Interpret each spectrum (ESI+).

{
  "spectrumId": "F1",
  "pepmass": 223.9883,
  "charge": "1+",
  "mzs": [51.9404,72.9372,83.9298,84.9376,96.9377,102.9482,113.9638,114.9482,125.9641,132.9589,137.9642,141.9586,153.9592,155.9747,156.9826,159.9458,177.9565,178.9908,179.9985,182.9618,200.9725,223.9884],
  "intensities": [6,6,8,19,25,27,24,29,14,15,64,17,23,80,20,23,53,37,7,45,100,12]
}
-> Reads as inorganic or metal-containing ion. A better scan would help confirm this. (p = 0.78). Observed at 200 s.

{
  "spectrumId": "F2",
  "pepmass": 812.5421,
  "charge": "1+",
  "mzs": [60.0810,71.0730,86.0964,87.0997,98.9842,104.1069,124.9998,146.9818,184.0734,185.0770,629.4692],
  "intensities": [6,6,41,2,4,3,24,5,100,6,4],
  "label": ["C3H10N+","","C5H12N+","","H4O4P+","","C2H6O4P+","","C5H15NO4P+","","C39H66O4P+ loss of C5H13NO6"]
}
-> Ion C44H79NO10P+, likely [M+H]+ of C44H78NO10P; structure open. Likely class: Glycerophospholipids. (p = 0.73). Observed at 202 s.

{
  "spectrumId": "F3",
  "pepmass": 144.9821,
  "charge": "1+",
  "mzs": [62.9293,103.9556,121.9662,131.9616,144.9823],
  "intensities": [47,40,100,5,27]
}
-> Reads as inorganic or metal-containing ion. (p = 0.80). Observed at 202 s.

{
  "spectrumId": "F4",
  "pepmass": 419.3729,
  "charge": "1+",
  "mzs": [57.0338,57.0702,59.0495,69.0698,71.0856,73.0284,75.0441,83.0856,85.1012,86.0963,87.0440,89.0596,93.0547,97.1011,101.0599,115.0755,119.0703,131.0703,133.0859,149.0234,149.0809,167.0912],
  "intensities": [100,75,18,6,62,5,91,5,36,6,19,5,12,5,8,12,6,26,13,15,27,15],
  "label": ["C3H5O+","C4H9+","C3H7O+","C5H9+","C5H11+","C3H5O2+","C3H7O2+","C6H11+","C6H13+","","C4H7O2+","","C3H9O3+","C7H13+","C5H9O2+","C6H11O2+","C5H11O3+","C6H11O3+","","","C6H13O4+","C6H15O5+"]
}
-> Tentatively 3-(2-hydroxy-3-octadecoxypropoxy)propane-1,2-diol, CCCCCCCCCCCCCCCCCCOCC(O)COCC(O)CO or a related isomer (C24H50O5, [M+H]+). Likely class: Glycerolipids. (p = 0.52). Observed at 200 s.
Ranked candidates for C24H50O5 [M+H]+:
  3-(2-hydroxy-3-octadecoxypropoxy)propane-1,2-diol, CCCCCCCCCCCCCCCCCCOCC(O)COCC(O)CO: 30%
  CC(C)CCCCCCCCCCCCCCCOCC(O)COCC(O)CO: 23%
  CCCCCCC(C)CCCCCCCCCCOCC(O)COCC(O)CO: 5%
  not listed: 42%

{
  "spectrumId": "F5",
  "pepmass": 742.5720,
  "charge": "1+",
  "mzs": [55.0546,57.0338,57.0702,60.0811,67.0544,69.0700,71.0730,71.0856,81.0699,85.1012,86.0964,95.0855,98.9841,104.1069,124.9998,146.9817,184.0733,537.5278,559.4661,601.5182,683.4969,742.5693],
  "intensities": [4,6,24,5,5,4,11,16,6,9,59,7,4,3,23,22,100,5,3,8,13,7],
  "label": ["","C3H5O+","C4H9+","C3H10N+","C5H7+","","","C5H11+","C6H9+","C6H13+","C5H12N+","C7H11+","","","","C2H5NaO4P+","","","","","C37H73NaO7P+ loss of C3H9N","precursor"]
}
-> Best ion formula, uncertain: C40H82NNaO7P+. (p = 0.53). Observed at 198 s.

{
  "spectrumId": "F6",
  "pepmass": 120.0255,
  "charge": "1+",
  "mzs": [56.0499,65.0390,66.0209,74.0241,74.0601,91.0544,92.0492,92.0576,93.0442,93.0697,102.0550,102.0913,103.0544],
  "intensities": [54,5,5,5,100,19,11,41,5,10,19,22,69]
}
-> No confident formula. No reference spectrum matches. Observed at 198 s.

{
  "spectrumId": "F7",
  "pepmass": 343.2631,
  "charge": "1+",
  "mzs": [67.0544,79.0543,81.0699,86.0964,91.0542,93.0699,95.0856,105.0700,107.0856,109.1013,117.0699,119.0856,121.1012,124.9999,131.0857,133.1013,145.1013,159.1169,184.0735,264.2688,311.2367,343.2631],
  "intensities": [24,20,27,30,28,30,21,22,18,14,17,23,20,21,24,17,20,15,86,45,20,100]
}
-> Mass differences fit CH4O to 311.2367. Small ions: 159.1169 C12H15+, 145.1013 C11H13+, 133.1013 C10H13+, 131.0857 C10H11+, 121.1012 C9H13+, 119.0856 C9H11+, 117.0699 C9H9+, 109.1013 C8H13+, 107.0856 C8H11+, 105.0700 C8H9+, 95.0856 C7H11+, 93.0699 C7H9+, 91.0542 C7H7+, 86.0964 C5H12N+, 81.0699 C6H9+, 79.0543 C6H7+, 67.0544 C5H7+. No confident formula. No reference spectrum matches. Observed at 204 s.

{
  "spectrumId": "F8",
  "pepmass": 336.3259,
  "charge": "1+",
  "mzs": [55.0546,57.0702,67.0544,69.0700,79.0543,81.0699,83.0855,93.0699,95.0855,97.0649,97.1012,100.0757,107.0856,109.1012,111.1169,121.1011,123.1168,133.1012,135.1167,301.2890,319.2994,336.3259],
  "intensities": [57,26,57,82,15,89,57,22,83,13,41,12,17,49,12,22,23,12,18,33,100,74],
  "label": ["C4H7+","C4H9+","C5H7+","C5H9+","C6H7+","C6H9+","C6H11+","C7H9+","C7H11+","C6H9O+","C7H13+","C5H10NO+","C8H11+","C8H13+","C8H15+","C9H13+","C9H15+","C10H13+","C10H15+","C22H37+ loss of H2O + NH3","C22H39O+ loss of NH3","precursor"]
}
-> A weak lead: FA 22:2 amide, C22H41NO, [M+H]+. (p = 0.61). Observed at 204 s.

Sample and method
Mass spectrometer: Q Exactive
Preparation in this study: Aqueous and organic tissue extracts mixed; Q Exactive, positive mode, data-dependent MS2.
Run type: pooled QC
Method: Q Exactive, positive mode, ddMS2
Data set: Mice GIMap Oesophagus Positive
Repository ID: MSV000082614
